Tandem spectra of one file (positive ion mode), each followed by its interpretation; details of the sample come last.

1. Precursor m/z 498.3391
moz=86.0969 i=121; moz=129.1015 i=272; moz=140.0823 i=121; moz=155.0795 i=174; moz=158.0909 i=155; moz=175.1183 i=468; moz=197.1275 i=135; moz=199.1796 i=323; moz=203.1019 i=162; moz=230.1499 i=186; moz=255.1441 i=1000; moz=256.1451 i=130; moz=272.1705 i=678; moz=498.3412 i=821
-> Ion C23H44N7O5+, likely [M+H]+ of C23H43N7O5; structure open. Likely class: Polypeptides. Estimated probability 0.85. It comes off at 154 s.
Peaks: 498.3412 C23H44N7O5+ precursor; 255.1441 C11H19N4O3+; 230.1499 C10H20N3O3+; 199.1796 C11H23N2O+; 197.1275 C10H17N2O2+; 175.1183 C6H15N4O2+; 140.0823 C6H10N3O+; 129.1015 C6H13N2O+; 86.0969 C5H12N+
Ranked candidates for C23H43N7O5 [M+H]+: CCC(C)C(N)C(=O)NC(C(=O)N1CCCC1C(=O)NC(CCCNC(=N)N)C(=O)O)C(C)CC (in silico): 5%; CCC(C)C(NC(=O)C(N)CC(C)C)C(=O)N1CCCC1C(=O)NC(CCCNC(=N)N)C(=O)O (in silico): 3%; CCC(C)C(N)C(=O)NC(CC(C)C)C(=O)N1CCCC1C(=O)NC(CCCNC(=N)N)C(=O)O (in silico): 3%; none of these: 89%

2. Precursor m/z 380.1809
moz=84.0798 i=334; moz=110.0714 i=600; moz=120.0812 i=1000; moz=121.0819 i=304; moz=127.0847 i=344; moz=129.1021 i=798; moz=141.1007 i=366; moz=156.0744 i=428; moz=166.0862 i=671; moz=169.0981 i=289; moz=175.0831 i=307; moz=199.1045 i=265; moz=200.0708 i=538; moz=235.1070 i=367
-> Ion C18H26N3O6+, likely [M+H]+ of C18H25N3O6; structure open. Estimated probability 0.75. It comes off at 193 s.
Peaks: 235.1070 C12H15N2O3+; 200.0708 C12H10NO2+; 169.0981 C8H13N2O2+; 166.0862 C9H12NO2+; 141.1007 C7H13N2O+; 129.1021 C6H13N2O+; 127.0847 C6H11N2O+; 120.0812 C8H10N+; 110.0714 C5H8N3+; 84.0798 C5H10N+
Ranked candidates for C18H25N3O6 [M+H]+: Asp-Val-Phe, CC(C)C(NC(=O)C(N)CC(=O)O)C(=O)NC(Cc1ccccc1)C(=O)O: 20%; Val-Asp-Phe, CC(C)C(N)C(=O)NC(CC(=O)O)C(=O)NC(Cc1ccccc1)C(=O)O: 11%; Asp-Phe-Val, CC(C)C(NC(=O)C(Cc1ccccc1)NC(=O)C(N)CC(=O)O)C(=O)O: 6%; none of these: 63%

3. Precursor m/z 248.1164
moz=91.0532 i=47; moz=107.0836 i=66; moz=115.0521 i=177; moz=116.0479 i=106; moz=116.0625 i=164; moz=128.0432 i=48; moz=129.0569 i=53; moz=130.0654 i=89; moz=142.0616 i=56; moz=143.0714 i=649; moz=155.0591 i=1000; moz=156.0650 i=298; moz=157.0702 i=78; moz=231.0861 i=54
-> Tentative composition C16H14N3+. Estimated probability 0.52. It comes off at 360 s.
Peaks: 155.0591 C10H7N2+ (C6H7N lost); 130.0654 C9H8N+; 116.0479 C8H6N+; 91.0532 C7H7+
Ranked candidates for C16H13N3 [M+H]+: Yellow AB, Nc1ccc2ccccc2c1N=Nc1ccccc1: 47%; none of these: 53%

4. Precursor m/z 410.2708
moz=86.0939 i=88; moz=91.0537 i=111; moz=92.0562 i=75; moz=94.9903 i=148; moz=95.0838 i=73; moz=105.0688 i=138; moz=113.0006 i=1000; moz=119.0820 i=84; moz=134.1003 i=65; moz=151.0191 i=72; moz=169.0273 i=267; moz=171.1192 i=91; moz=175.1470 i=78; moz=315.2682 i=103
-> Tentatively Met-C16:0, CCCCCCCCCCCCCCCC(=O)NC(CCSC)C(=O)O or a related isomer (C21H41NO3S, [M+Na]+). This ion alone may not settle the call. Estimated probability 0.61. It comes off at 499 s.
Peaks: 171.1192 C10H19S+; 134.1003 C6H16NS+; 91.0537 C7H7+

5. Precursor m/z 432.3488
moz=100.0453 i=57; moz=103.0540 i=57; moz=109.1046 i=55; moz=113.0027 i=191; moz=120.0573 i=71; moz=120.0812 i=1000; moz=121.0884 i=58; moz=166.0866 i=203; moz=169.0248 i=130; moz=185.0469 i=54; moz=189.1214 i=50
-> Tentatively N-Stearoyl phenylalanine, CCCCCCCCCCCCCCCCCC(=O)NC(Cc1ccccc1)C(=O)O or a related isomer (C27H45NO3, [M+H]+). Likely class: Carboxylic acids and derivatives. Estimated probability 0.59. It comes off at 551 s.
Peaks: 166.0866 C9H12NO2+; 120.0812 C8H10N+; 103.0540 C8H7+
Ranked candidates for C27H45NO3 [M+H]+: N-Stearoyl phenylalanine, CCCCCCCCCCCCCCCCCC(=O)NC(Cc1ccccc1)C(=O)O: 59%; none of these: 41%

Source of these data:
Organism or sample type: Mus musculus
Mass spectrometer: maXis
Background: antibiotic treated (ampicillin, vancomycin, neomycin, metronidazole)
Treatment: gavage of Tyrosocholic acid
Material: duodenum
Extract: methanol-water (7:3)
Method: C18 reverse phase, ESI positive, maXis Impact HD
Health: healthy
Study: Antibiotic Mice All Tissue
